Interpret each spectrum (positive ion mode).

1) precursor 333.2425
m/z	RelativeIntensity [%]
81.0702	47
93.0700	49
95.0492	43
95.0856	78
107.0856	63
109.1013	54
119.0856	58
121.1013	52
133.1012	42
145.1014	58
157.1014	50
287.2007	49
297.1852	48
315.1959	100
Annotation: Ion formula C21H33O3+; adduct and structure open. Estimated probability 1.00. tR 558 s.
Peaks:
  81.0702 = C6H9+
  93.0700 = C7H9+
  95.0492 = C6H7O+
  95.0856 = C7H11+
  107.0856 = C8H11+
  109.1013 = C8H13+
  119.0856 = C9H11+
  121.1013 = C9H13+
  133.1012 = C10H13+
  145.1014 = C11H13+
  157.1014 = C12H13+
  287.2007 = C19H27O2+ (C2H6O lost)

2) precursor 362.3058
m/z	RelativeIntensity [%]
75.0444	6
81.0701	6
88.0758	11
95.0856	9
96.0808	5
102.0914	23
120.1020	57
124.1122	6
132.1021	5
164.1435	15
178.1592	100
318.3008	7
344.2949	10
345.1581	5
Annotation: Ion formula probably C23H40NO2+. The call may need more than this one scan. Estimated probability 0.55. tR 560 s.
Peaks:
  75.0444 = C3H7O2+
  81.0701 = C6H9+
  88.0758 = C4H10NO+
  95.0856 = C7H11+
  96.0808 = C6H10N+
  102.0914 = C5H12NO+
  120.1020 = C5H14NO2+
  124.1122 = C8H14N+
  132.1021 = C6H14NO2+
  164.1435 = C11H18N+
  178.1592 = C12H20N+
  344.2949 = C23H38NO+ (H2O lost)

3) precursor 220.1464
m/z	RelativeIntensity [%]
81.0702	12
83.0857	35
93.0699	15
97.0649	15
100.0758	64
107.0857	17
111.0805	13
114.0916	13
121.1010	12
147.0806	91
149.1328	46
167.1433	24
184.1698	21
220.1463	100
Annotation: [M+H]+ of C11H22ClNO; a weak lead is 11-chloroundecanamide, NC(=O)CCCCCCCCCCCl or something close to it. Estimated probability 0.53. tR 568 s.
Peaks:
  81.0702 = C6H9+
  83.0857 = C6H11+
  93.0699 = C7H9+
  97.0649 = C6H9O+
  100.0758 = C5H10NO+
  107.0857 = C8H11+
  111.0805 = C7H11O+
  114.0916 = C6H12NO+
  184.1698 = C11H22NO+ (HCl lost)
  220.1463 = C11H23ClNO+ (precursor)
Chance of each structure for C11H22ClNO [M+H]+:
  11-chloroundecanamide, NC(=O)CCCCCCCCCCCl, p=53%
  other, p=47%

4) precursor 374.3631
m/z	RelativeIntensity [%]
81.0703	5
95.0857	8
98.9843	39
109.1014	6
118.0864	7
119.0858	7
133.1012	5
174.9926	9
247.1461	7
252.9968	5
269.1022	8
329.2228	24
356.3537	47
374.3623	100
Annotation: Ion formula C22H48NO3+; adduct and structure open. This scan alone may not settle the call. tR 568 s.

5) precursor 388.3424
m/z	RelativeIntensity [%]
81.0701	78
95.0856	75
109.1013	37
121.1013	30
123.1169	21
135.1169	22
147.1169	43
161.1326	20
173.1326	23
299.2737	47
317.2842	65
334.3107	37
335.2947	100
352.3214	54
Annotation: C22H46NO4+; most likely C22H45NO4 as [M+H]+. No structure assigned. Estimated probability 0.74. tR 568 s.
Peaks:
  81.0701 = C6H9+
  95.0856 = C7H11+
  109.1013 = C8H13+
  121.1013 = C9H13+
  123.1169 = C9H15+
  135.1169 = C10H15+
  147.1169 = C11H15+
  161.1326 = C12H17+
  173.1326 = C13H17+
  299.2737 = C22H35+ (H11NO4 lost)
  317.2842 = C22H37O+ (H9NO3 lost)
  334.3107 = C22H40NO+ (3 H2O lost)
  335.2947 = C22H39O2+ (2 H2O + NH3 lost)
  352.3214 = C22H42NO2+ (2 H2O lost)

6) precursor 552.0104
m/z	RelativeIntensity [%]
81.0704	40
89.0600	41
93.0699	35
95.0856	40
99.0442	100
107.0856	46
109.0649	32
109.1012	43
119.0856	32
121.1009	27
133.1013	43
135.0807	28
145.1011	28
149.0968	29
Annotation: Ranked ion formulas (unconfirmed): C17H14NO20+ 0.81. If C17H14NO20+: fragment formulas: 109.0649 C7H9O+, 99.0442 C5H7O2+, 93.0699 C7H9+. tR 570 s.

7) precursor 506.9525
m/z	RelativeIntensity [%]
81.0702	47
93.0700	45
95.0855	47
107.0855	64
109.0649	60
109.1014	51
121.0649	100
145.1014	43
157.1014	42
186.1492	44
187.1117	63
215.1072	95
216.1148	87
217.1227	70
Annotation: Low-mass fragments fit 157.1014 C12H13+, 145.1014 C11H13+, 121.0649 C8H9O+, 109.1014 C8H13+, 109.0649 C7H9O+, 107.0855 C8H11+, 95.0855 C7H11+, 93.0700 C7H9+, 81.0702 C6H9+. tR 570 s.

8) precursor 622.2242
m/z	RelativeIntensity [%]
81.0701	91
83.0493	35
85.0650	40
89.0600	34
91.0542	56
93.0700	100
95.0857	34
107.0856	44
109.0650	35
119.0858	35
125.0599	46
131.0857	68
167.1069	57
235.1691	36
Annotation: Low-mass fragments fit 131.0857 C10H11+, 125.0599 C7H9O2+, 119.0858 C9H11+, 109.0650 C7H9O+, 107.0856 C8H11+, 95.0857 C7H11+, 93.0700 C7H9+, 91.0542 C7H7+, 89.0600 C4H9O2+, 85.0650 C5H9O+, 83.0493 C5H7O+, 81.0701 C6H9+. Often a marker: 91.0542 (benzyl or tropylium), 89.0600 (polyethylene glycol unit); isomers are possible. tR 572 s.

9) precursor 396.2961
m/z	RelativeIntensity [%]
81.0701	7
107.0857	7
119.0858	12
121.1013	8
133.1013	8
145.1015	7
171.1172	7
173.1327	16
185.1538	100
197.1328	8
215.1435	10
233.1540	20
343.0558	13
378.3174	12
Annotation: Low-mass fragments fit 173.1327 C13H17+, 171.1172 C13H15+, 145.1015 C11H13+, 133.1013 C10H13+, 121.1013 C9H13+, 119.0858 C9H11+, 107.0857 C8H11+, 81.0701 C6H9+. Ranked ion formulas (unconfirmed): C19H42NO7+ 0.26. tR 590 s.

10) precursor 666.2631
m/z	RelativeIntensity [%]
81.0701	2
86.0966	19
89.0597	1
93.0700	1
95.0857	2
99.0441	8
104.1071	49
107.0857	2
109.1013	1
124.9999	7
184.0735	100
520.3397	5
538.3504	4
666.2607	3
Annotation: Low-mass fragments fit 104.1071 C5H14NO+, 99.0441 C5H7O2+, 86.0966 C5H12N+. Often a marker: 104.1071 (choline); isomers are possible. tR 594 s.

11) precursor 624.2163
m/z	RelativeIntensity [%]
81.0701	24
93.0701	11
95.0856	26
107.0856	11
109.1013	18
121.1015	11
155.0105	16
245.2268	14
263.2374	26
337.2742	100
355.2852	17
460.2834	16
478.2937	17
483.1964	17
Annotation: Losses from the precursor: C2H8NO4P to 483.1964. Low-mass fragments fit 121.1015 C9H13+, 109.1013 C8H13+, 107.0856 C8H11+, 95.0856 C7H11+, 93.0701 C7H9+, 81.0701 C6H9+. tR 596 s.

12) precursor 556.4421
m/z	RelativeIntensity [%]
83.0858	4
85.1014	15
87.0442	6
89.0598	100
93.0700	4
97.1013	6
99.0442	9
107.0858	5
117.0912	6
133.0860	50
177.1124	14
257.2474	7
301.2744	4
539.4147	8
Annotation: [M+NH4]+ of C28H58O9; a weak lead is Octaethylene glycol monododecyl ether, CCCCCCCCCCCCOCCOCCOCCOCCOCCOCCOCCOCCO or something close to it. Estimated probability 0.56. tR 596 s.
Peaks:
  83.0858 = C6H11+
  85.1014 = C6H13+
  87.0442 = C4H7O2+
  89.0598 = C4H9O2+
  97.1013 = C7H13+
  99.0442 = C5H7O2+
  107.0858 = C8H11+
  117.0912 = C6H13O2+
  133.0860 = C6H13O3+
  177.1124 = C8H17O4+
  257.2474 = C16H33O2+
  539.4147 = C28H59O9+ (NH3 lost)
Chance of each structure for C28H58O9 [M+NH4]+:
  Octaethylene glycol monododecyl ether, CCCCCCCCCCCCOCCOCCOCCOCCOCCOCCOCCOCCO, p=56%
  other, p=44%

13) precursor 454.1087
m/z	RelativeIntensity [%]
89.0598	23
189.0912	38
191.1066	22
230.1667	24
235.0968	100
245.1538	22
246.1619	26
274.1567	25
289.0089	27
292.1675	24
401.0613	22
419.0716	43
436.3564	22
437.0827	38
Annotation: Losses from the precursor: NH3 to 437.0827, H2O + NH3 to 419.0716. Low-mass fragments fit 89.0598 C4H9O2+. Often a marker: 89.0598 (polyethylene glycol unit); isomers are possible. tR 598 s.

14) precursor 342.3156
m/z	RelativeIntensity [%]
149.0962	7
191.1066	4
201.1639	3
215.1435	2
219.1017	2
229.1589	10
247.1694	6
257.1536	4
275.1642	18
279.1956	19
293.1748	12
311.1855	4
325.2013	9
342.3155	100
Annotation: Unknown. tR 606 s.

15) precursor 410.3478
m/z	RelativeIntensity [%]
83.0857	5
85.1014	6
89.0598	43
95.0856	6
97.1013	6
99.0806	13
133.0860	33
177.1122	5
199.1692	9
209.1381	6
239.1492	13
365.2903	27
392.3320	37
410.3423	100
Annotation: Losses from the precursor: C2H7N to 365.2903. Low-mass fragments fit 133.0860 C6H13O3+, 99.0806 C6H11O+, 97.1013 C7H13+, 95.0856 C7H11+, 89.0598 C4H9O2+, 85.1014 C6H13+, 83.0857 C6H11+. Often a marker: 133.0860 (polyethylene glycol unit), 89.0598 (polyethylene glycol unit); isomers are possible. tR 608 s.

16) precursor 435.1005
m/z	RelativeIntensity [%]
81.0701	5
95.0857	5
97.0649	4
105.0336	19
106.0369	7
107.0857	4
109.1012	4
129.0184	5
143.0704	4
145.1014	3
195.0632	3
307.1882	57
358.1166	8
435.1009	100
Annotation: Low-mass fragments fit 145.1014 C11H13+, 143.0704 C7H11O3+, 129.0184 C5H5O4+, 109.1012 C8H13+, 107.0857 C8H11+, 97.0649 C6H9O+, 95.0857 C7H11+, 81.0701 C6H9+. tR 623 s.

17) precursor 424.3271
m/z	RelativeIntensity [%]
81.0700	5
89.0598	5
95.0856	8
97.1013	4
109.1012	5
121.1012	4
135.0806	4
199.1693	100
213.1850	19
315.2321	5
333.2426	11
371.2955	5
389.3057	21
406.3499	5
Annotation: C21H46NO7+; most likely C21H42O7 as [M+NH4]+. No structure assigned. This scan alone may not settle the call. Estimated probability 0.86. tR 623 s.
Peaks:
  81.0700 = C6H9+
  89.0598 = C4H9O2+
  95.0856 = C7H11+
  109.1012 = C8H13+
  199.1693 = C12H23O2+
  213.1850 = C13H25O2+

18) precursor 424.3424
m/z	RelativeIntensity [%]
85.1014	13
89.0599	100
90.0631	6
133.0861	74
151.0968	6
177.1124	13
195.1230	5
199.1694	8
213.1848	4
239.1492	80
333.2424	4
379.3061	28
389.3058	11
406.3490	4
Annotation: Ion formula probably C25H46NO4+. Estimated probability 0.81. tR 625 s.
Peaks:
  85.1014 = C6H13+
  151.0968 = C6H15O4+
  199.1694 = C12H23O2+
  389.3058 = C25H41O3+ (H2O + NH3 lost)

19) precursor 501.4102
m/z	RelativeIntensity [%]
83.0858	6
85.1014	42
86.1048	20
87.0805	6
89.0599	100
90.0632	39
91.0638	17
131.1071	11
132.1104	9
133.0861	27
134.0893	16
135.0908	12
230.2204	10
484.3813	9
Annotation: Low-mass fragments fit 133.0861 C6H13O3+, 131.1071 C7H15O2+, 89.0599 C4H9O2+, 87.0805 C5H11O+, 85.1014 C6H13+, 83.0858 C6H11+. Often a marker: 133.0861 (polyethylene glycol unit), 89.0599 (polyethylene glycol unit); isomers are possible. tR 639 s.

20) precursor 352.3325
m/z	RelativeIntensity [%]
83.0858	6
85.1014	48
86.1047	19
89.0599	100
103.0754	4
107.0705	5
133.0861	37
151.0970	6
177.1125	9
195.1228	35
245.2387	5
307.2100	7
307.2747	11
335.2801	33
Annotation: Losses from the precursor: C2H7N to 307.2747. Low-mass fragments fit 133.0861 C6H13O3+, 89.0599 C4H9O2+, 85.1014 C6H13+, 83.0858 C6H11+. Often a marker: 133.0861 (polyethylene glycol unit), 89.0599 (polyethylene glycol unit); isomers are possible. tR 644 s.

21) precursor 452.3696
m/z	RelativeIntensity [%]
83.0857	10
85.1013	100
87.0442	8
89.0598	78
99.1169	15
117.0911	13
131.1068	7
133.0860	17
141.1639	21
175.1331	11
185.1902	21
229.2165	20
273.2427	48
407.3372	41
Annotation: Low-mass fragments fit 141.1639 C10H21+, 133.0860 C6H13O3+, 131.1068 C7H15O2+, 117.0911 C6H13O2+, 99.1169 C7H15+, 89.0598 C4H9O2+, 87.0442 C4H7O2+, 85.1013 C6H13+, 83.0857 C6H11+. Often a marker: 133.0860 (polyethylene glycol unit), 89.0598 (polyethylene glycol unit); isomers are possible. tR 651 s.

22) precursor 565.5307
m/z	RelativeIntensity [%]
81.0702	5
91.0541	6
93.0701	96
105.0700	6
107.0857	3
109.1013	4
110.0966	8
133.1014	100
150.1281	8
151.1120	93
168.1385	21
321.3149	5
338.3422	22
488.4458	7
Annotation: Ranked ion formulas (unconfirmed): C35H69N2O3+ 0.74. Top candidate: [M+H]+ of C35H68N2O3. If C35H69N2O3+: peaks explained: 488.4458 C32H58NO2+, 338.3422 C22H44NO+, 321.3149 C22H41O+, 168.1385 C10H18NO+, 151.1120 C10H15O+, 150.1281 C10H16N+, 133.1014 C10H13+, 110.0966 C7H12N+, 105.0700 C8H9+, 93.0701 C7H9+, 91.0541 C7H7+, 81.0702 C6H9+. tR 668 s.

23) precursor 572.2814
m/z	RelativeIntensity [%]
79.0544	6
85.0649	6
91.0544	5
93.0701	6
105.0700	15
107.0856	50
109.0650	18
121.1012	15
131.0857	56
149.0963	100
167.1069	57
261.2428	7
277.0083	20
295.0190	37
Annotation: Low-mass fragments fit 149.0963 C10H13O+, 131.0857 C10H11+, 121.1012 C9H13+, 109.0650 C7H9O+, 107.0856 C8H11+, 105.0700 C8H9+, 93.0701 C7H9+, 91.0544 C7H7+, 85.0649 C5H9O+, 79.0544 C6H7+. Ranked ion formulas (unconfirmed): C22H48NNaO12P+ 0.10; C28H47NO7PS+ 0.09. tR 732 s.

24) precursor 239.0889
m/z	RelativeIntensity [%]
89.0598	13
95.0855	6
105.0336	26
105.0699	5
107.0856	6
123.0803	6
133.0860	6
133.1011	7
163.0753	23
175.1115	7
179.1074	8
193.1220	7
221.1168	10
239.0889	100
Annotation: Ion formula probably C10H16NaO5+. Another ion of the same compound would help confirm this. Estimated probability 0.88. tR 821 s.
Peaks:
  89.0598 = C4H9O2+
  95.0855 = C7H11+
  105.0336 = C7H5O+
  105.0699 = C8H9+
  107.0856 = C8H11+
  123.0803 = C8H11O+
  133.0860 = C6H13O3+
  163.0753 = C10H11O2+ (H5NaO3 lost)
  239.0889 = C10H16NaO5+ (precursor)

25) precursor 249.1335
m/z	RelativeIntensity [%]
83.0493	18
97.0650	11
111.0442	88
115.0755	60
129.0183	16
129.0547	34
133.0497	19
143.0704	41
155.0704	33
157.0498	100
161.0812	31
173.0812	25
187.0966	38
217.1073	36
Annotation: C11H21O6+; most likely C11H20O6 as [M+H]+. No structure assigned. Estimated probability 0.94. tR 839 s.
Peaks:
  83.0493 = C5H7O+
  97.0650 = C6H9O+
  111.0442 = C6H7O2+
  115.0755 = C6H11O2+
  129.0183 = C5H5O4+
  129.0547 = C6H9O3+
  133.0497 = C5H9O4+
  143.0704 = C7H11O3+
  155.0704 = C8H11O3+ (C3H10O3 lost)
  161.0812 = C7H13O4+ (C4H8O2 lost)
  173.0812 = C8H13O4+ (C3H8O2 lost)
  187.0966 = C9H15O4+ (C2H6O2 lost)
  217.1073 = C10H17O5+ (CH4O lost)
Chance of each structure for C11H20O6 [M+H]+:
  6-O-[2-(2-hydroxyethoxy)ethyl] 1-O-methyl hexanedioate, COC(=O)CCCCC(=O)OCCOCCO (in silico), p=13%
  O=C(O)CCCCCC(=O)OCCOCCO (in silico), p=4%
  other, p=83%

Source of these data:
Source given for the study: environmental samples
Instrument: Q Exactive
Study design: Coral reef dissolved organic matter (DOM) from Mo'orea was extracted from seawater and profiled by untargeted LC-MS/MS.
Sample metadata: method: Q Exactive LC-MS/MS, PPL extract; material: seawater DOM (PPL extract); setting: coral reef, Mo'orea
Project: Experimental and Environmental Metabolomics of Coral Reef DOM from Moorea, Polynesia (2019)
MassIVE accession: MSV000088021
